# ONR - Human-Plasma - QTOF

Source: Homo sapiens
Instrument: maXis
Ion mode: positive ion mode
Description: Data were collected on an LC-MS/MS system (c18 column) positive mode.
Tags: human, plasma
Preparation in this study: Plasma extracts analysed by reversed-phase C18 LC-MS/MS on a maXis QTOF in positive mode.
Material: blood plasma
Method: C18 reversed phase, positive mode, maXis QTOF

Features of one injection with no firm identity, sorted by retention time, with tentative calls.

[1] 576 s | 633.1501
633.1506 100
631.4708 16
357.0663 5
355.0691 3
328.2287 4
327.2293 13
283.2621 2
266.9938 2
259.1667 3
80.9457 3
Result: Reads as siloxane background ion. This scan alone may not settle the call. Estimated probability 0.93.

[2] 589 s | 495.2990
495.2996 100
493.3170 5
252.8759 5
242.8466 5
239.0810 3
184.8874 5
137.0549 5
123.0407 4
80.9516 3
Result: Tentative composition C33H39N2O2+. This scan alone may not settle the call.

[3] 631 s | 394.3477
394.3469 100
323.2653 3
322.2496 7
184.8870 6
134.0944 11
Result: Tentatively DODPA, CC(C)(C)CC(C)(C)c1ccc(Nc2ccc(C(C)(C)CC(C)(C)C)cc2)cc1 (C28H43N, [M+H]+). Class: Benzene and substituted derivatives. Estimated probability 0.56.
Annotated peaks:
134.0944 C9H12N+
322.2496 C23H32N+
394.3469 precursor
Chance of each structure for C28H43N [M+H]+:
DODPA, CC(C)(C)CC(C)(C)c1ccc(Nc2ccc(C(C)(C)CC(C)(C)C)cc2)cc1: 56%
CCCCCC(C)(C)c1ccc(Nc2ccc(C(C)(C)CCCCC)cc2)cc1: 5%
other: 39%

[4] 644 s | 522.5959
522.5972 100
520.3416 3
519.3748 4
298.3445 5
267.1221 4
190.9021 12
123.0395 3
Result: Tentative composition C36H76N+.

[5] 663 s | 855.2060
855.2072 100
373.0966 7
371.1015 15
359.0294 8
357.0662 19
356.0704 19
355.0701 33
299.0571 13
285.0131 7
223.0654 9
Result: Reads as siloxane background ion. Estimated probability 0.95.

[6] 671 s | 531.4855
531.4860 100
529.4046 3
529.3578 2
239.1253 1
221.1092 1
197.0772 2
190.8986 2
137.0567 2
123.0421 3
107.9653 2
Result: The ion is C32H64N2NaO2+. Another ion of the same compound would help confirm this.

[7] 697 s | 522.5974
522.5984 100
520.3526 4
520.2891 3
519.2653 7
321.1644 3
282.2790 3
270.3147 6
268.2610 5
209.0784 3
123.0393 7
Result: Tentative composition C36H76N+.

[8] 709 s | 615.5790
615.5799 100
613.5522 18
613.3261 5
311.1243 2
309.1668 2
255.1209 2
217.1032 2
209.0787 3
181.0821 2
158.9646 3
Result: The ion is C38H76N2NaO2+. Another ion of the same compound would help confirm this.
